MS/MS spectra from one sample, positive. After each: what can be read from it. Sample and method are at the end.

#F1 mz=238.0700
137.107|100,192.065|81 [C10H10NO3+ (CH2O2 lost)]
101.060|65 [C5H9O2+ (C6H3NO3 lost)],55.055|34 [C4H7+ (C7H5NO5 lost)]
238.072|28 [C11H12NO5+ (precursor)],83.049|25 [C5H7O+ (C6H5NO4 lost)]
220.134|17,138.111|16
220.098|12,121.065|9 [C8H9O+ (C3H3NO4 lost)]
192.102|8,164.070|8 [C9H10NO2+ (C2H2O3 lost)]
59.049|6 [C3H7O+ (C8H5NO4 lost)],84.960|5
178.086|5,177.090|5
179.118|5,102.063|4
Identity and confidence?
C11H12NO5+; most likely C11H11NO5 as [M+H]+. No structure assigned. A better scan would help confirm this. It comes off at 50 s.

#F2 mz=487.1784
487.179|100 [C20H32NaO12+ (precursor)],250.081|15 [C11H15NaO5+•]
205.048|14 [C9H10NaO4+],185.041|6 [C6H10NaO5+]
196.786|4,201.036|4 [C6H10NaO6+]
154.136|4,52.936|3
86.978|3
Which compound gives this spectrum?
Tentative composition C20H32NaO12+. It comes off at 52 s.
Possible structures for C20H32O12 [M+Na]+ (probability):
0.15 COc1cc(CC(O)CO)cc(OC)c1OC(CO)COC1OC(CO)C(O)C(O)C1O (in silico)
0.85 something else

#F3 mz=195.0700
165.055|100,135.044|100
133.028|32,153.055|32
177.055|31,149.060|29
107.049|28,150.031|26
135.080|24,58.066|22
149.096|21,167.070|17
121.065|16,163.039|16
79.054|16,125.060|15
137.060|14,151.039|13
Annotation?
Small ions: 149.096 C10H13O+, 135.080 C9H11O+, 121.065 C8H9O+, 79.054 C6H7+. Formula: undetermined. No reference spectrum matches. It comes off at 54 s.

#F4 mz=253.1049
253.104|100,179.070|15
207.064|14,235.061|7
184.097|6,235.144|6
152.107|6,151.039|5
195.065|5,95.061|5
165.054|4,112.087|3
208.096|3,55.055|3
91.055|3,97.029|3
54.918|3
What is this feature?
Precursor loses C2H6O to 207.064, C2H8NO4P to 112.087. Small ions: 112.087 C5H10N3+, 97.029 C5H5O2+, 95.061 C5H7N2+, 91.055 C7H7+. Formula: undetermined. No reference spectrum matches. It comes off at 54 s.

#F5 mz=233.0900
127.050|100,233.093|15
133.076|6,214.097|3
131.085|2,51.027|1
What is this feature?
Small ions: 133.076 C8H9N2+, 127.050 C5H7N2O2+. Formula: undetermined. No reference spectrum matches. It comes off at 56 s.

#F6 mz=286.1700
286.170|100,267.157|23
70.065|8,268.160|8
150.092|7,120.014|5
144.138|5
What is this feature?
Small ions: 150.092 C9H12NO+, 70.065 C4H8N+. Formula: undetermined. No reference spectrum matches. It comes off at 60 s.

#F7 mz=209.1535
123.080|100 [C8H11O+ (C5H10O lost)],151.112|99 [C10H15O+ (C3H6O lost)]
149.096|57 [C10H13O+ (C3H8O lost)],209.154|44 [C13H21O2+ (precursor)]
192.102|42,149.107|37
71.049|35 [C4H7O+ (C9H14O lost)],109.065|33 [C7H9O+ (C6H12O lost)]
99.044|32 [C5H7O2+ (C8H14 lost)],149.060|32
151.075|32 [C9H11O2+ (C4H10 lost)],96.044|31
121.101|29,95.086|29 [C7H11+ (C6H10O2 lost)]
135.081|20 [C9H11O+ (C4H10O lost)],164.107|19
164.070|19,133.101|17 [C10H13+ (C3H8O2 lost)]
What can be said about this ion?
C13H21O2+; most likely C13H20O2 as [M+H]+. No structure assigned. It comes off at 63 s.

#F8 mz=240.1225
240.122|100 [C12H18NO4+ (precursor)],140.070|43 [C7H10NO2+ (C5H8O2 lost)]
101.060|23 [C5H9O2+ (C7H9NO2 lost)],55.055|13 [C4H7+ (C8H11NO4 lost)]
176.107|10 [C11H14NO+ (CH2O2 + H2O lost)],223.145|9
83.049|8 [C5H7O+ (C7H11NO3 lost)],223.095|6
204.103|5 [C12H14NO2+ (2 H2O lost)],152.070|5 [C8H10NO2+ (C4H8O2 lost)]
123.082|5,85.065|4 [C5H9O+ (C7H9NO3 lost)]
99.044|4 [C5H7O2+ (C7H11NO2 lost)],134.940|4
106.096|4,62.027|3
54.916|3
Identity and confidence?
Tentative composition C12H18NO4+. It comes off at 66 s.

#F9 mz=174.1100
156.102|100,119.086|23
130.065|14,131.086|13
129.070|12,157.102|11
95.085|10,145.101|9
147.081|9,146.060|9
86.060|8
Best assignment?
Formula: undetermined. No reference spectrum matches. It comes off at 68 s.

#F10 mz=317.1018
165.055|100 [C9H9O3+ (C8H8O3 lost)],123.044|28 [C7H7O2+ (C10H10O4 lost)]
317.105|17 [C17H17O6+ (precursor)],147.044|7 [C9H7O2+ (C8H10O4 lost)]
84.081|6,128.070|4
153.055|4,161.060|4
Which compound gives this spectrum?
C17H17O6+; most likely C17H16O6 as [M+H]+. No structure assigned. It comes off at 72 s.

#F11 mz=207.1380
207.137|100 [C13H19O2+ (precursor)],149.096|80 [C10H13O+ (C3H6O lost)]
119.085|21 [C9H11+ (C4H8O2 lost)],147.081|21 [C10H11O+ (C3H8O lost)]
161.096|17 [C11H13O+ (C2H6O lost)],109.065|17 [C7H9O+ (C6H10O lost)]
147.044|16,161.059|10
179.070|9,162.055|9
165.091|8 [C10H13O2+ (C3H6 lost)],189.090|8
165.054|7,133.102|7 [C10H13+ (C3H6O2 lost)]
105.070|7 [C8H9+ (C5H10O2 lost)],95.049|7 [C6H7O+ (C7H12O lost)]
189.055|7,121.101|7
Identity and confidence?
C13H19O2+; most likely C13H18O2 as [M+H]+. No structure assigned. It comes off at 76 s.

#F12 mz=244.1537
155.070|100 [C8H11O3+ (C4H11NO lost)],140.047|71 [C7H8O3+•]
181.049|64,85.029|50 [C4H5O2+ (C8H17NO2 lost)]
165.055|27,156.074|27
182.053|26,141.050|25
137.060|25,193.049|15
123.044|14 [C7H7O2+ (C5H15NO2 lost)],207.065|12
195.064|11,244.154|10 [C12H22NO4+ (precursor)]
147.044|9,83.049|9 [C5H7O+ (C7H15NO3 lost)]
208.069|8,103.057|8
Identity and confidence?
C12H22NO4+; most likely C12H18O4 as [M+NH4]+. No structure assigned. It comes off at 77 s.

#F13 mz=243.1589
155.070|100 [C8H11O3+ (C5H12O lost)],140.047|83 [C7H8O3+•]
181.049|73,207.066|27
193.049|26,165.055|25
102.091|23,95.049|22 [C6H7O+ (C7H16O3 lost)]
123.044|14 [C7H7O2+ (C6H16O2 lost)],137.060|13
109.065|11 [C7H9O+ (C6H14O3 lost)],195.065|9
225.077|8,91.054|8 [C7H7+ (C6H16O4 lost)]
79.054|8 [C6H7+ (C7H16O4 lost)],62.061|8
123.117|8 [C9H15+ (C4H8O4 lost)],156.074|7
Which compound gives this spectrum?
Tentative composition C13H23O4+. It comes off at 81 s.

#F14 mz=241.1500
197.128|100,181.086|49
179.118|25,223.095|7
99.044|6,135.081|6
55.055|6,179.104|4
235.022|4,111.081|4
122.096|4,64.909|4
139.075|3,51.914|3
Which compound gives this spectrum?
Formula: undetermined. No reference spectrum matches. It comes off at 82 s.

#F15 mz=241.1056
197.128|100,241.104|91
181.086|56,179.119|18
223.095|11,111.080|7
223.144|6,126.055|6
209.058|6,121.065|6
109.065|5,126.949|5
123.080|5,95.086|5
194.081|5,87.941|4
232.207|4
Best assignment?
Precursor loses H2O to 223.095, C2H4O2 to 181.086. Small ions: 121.065 C8H9O+, 111.080 C7H11O+, 109.065 C7H9O+. Formula: undetermined. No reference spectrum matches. It comes off at 83 s.

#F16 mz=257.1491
111.080|100 [C7H11O+ (C5H10N2O3 lost)],130.050|86 [C5H8NO3+ (C7H13NO lost)]
147.076|47 [C5H11N2O3+ (C7H10O lost)],84.044|44 [C4H6NO+ (C8H15NO3 lost)]
140.068|37,129.066|33 [C5H9N2O2+ (C7H12O2 lost)]
83.085|22 [C6H11+ (C6H10N2O4 lost)],128.106|12 [C7H14NO+ (C5H7NO3 lost)]
83.060|11 [C4H7N2+ (C8H14O4 lost)],101.071|10 [C4H9N2O+ (C8H12O3 lost)]
239.125|7,117.870|6
55.055|6 [C4H7+],128.857|5
109.048|5,108.914|5
92.084|5
Which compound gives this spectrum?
C12H21N2O4+; most likely C12H20N2O4 as [M+H]+. No structure assigned. It comes off at 84 s.
Possible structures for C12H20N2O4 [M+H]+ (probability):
0.17 N(2)-[(2E)-3-methylhex-2-enoyl]-glutamine, CCCC(C)=CC(=O)NC(CCC(N)=O)C(=O)O
0.06 5-amino-2-(hept-2-enoylamino)-5-oxopentanoic acid, CCCCC=CC(=O)NC(CCC(N)=O)C(=O)O (in silico)
0.77 something else

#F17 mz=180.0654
135.081|100,105.034|94 [C7H5O+ (C2H5NO2 lost)]
121.065|81 [C8H9O+ (CHNO2 lost)],93.070|61 [C7H9+ (C2HNO3 lost)]
133.101|56,153.092|48
91.054|46 [C7H7+ (C2H3NO3 lost)],163.075|46
166.062|34,95.049|33 [C6H7O+ (C3H3NO2 lost)]
123.044|33 [C7H7O2+ (C2H3NO lost)],109.065|31 [C7H9O+ (C2HNO2 lost)]
99.044|31 [C5H7O2+ (C4H3NO lost)],139.038|30 [C7H7O3+ (C2H3N lost)]
119.086|30,135.044|29 [C8H7O2+ (CH3NO lost)]
139.075|28,149.060|27
What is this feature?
Tentative composition C9H10NO3+. It comes off at 93 s.

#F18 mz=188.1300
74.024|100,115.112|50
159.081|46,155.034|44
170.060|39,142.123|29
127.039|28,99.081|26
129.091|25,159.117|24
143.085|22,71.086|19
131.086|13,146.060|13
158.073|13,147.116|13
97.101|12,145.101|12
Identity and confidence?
Small ions: 159.117 C12H15+, 147.116 C11H15+, 145.101 C11H13+, 143.085 C11H11+, 142.123 C8H16NO+, 131.086 C10H11+, 129.091 C7H13O2+, 115.112 C7H15O+, 99.081 C6H11O+, 97.101 C7H13+, 74.024 C2H4NO2+, 71.086 C5H11+. Formula: undetermined. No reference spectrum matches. It comes off at 97 s.

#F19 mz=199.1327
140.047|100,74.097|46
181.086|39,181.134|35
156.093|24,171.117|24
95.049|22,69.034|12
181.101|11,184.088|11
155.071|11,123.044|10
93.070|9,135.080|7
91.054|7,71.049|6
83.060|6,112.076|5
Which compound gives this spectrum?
Tentative composition C11H19O3+. It comes off at 97 s.

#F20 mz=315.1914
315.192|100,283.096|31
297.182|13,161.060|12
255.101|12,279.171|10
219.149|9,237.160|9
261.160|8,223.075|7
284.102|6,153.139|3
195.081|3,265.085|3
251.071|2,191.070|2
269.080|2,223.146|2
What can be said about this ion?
Precursor loses H2O to 297.182, 2 H2O to 279.171, 3 H2O to 261.160. Small ions: 153.139 C9H17N2+. Formula: undetermined. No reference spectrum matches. It comes off at 110 s.

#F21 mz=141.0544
141.055|100 [C7H9O3+ (precursor)],126.031|48 [C6H6O3+•]
111.008|27 [C5H3O3+ (C2H6 lost)],74.097|23
72.937|13,113.964|10
109.028|8 [C6H5O2+ (CH4O lost)],116.966|7
95.049|7 [C6H7O+ (CH2O2 lost)],95.086|7
131.975|6,90.948|6
67.935|5,98.036|4
117.966|4,97.028|3 [C5H5O2+ (C2H4O lost)]
68.997|2 [C3HO2+ (C4H8O lost)],67.055|2 [C5H7+ (C2H2O3 lost)]
Annotation?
C7H9O3+; most likely C7H8O3 as [M+H]+. No structure assigned. It comes off at 111 s.
Possible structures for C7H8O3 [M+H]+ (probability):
0.11 3-Methoxycatechol, COc1cccc(O)c1O
0.06 2-Methoxyhydroquinone, COc1cc(O)ccc1O
0.05 2-methoxyresorcinol, COc1c(O)cccc1O
0.04 4-Methoxybenzene-1,2-diol, COc1ccc(O)c(O)c1
0.03 4-methoxybenzene-1,3-diol, COc1ccc(O)cc1O
0.71 something else

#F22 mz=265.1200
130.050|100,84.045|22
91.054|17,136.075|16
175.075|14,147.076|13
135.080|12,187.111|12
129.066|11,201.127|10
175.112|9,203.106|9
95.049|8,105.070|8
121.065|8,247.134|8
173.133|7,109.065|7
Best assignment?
Small ions: 173.133 C13H17+, 147.076 C5H11N2O3+, 136.075 C8H10NO+, 135.080 C9H11O+, 130.050 C5H8NO3+, 129.066 C5H9N2O2+, 121.065 C8H9O+, 109.065 C7H9O+, 105.070 C8H9+, 95.049 C6H7O+, 91.054 C7H7+, 84.045 C4H6NO+. Formula: undetermined. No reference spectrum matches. It comes off at 112 s.

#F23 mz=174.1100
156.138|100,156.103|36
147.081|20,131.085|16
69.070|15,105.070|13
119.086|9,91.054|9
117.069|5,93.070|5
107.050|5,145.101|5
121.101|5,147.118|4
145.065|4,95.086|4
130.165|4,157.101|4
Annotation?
Formula: undetermined. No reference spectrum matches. It comes off at 113 s.

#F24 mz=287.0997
287.100|100 [C13H16N2NaO4+ (precursor)],270.074|20 [C13H13NNaO4+ (NH3 lost)]
152.032|17 [C5H7NNaO3+ (C8H9NO lost)],254.090|11
226.094|10 [C10H14N2O4+•],151.048|8 [C5H8N2NaO2+ (C8H8O2 lost)]
150.092|8 [C9H12NO+ (C4H4NNaO3 lost)],194.136|8
125.060|7 [C7H9O2+ (C6H7N2NaO2 lost)],123.053|7 [C4H8N2NaO+ (C9H8O3 lost)]
180.851|6,193.133|5
209.119|5,185.079|5
272.857|5,129.998|5
157.916|5,226.748|4
Best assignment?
[M+Na]+ of C13H16N2O4; a weak lead is Phenylacetylglutamine, NC(=O)CCC(NC(=O)Cc1ccccc1)C(=O)O or something close to it. It comes off at 113 s.
Possible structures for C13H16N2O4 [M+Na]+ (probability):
0.39 Phenylacetylglutamine, NC(=O)CCC(NC(=O)Cc1ccccc1)C(=O)O
0.61 something else

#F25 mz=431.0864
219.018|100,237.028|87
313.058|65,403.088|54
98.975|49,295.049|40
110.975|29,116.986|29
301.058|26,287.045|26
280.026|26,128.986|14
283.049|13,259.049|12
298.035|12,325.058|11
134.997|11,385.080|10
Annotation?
Reads as metal adduct ion. It comes off at 118 s.

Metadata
Organism or sample type: Homo sapiens
MS platform: Q Exactive
Preparation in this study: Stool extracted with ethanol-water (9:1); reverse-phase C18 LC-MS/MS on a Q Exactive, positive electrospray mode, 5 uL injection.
Treatment: baseline (normal sleep)
Extract: ethanol-water (9:1)
Method: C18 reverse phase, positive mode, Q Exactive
Time: visit 2
Material: stool
Data set: ONR Primary - Stool
Keywords: metabolomics, GNPS, Humans, Sleep
Accession: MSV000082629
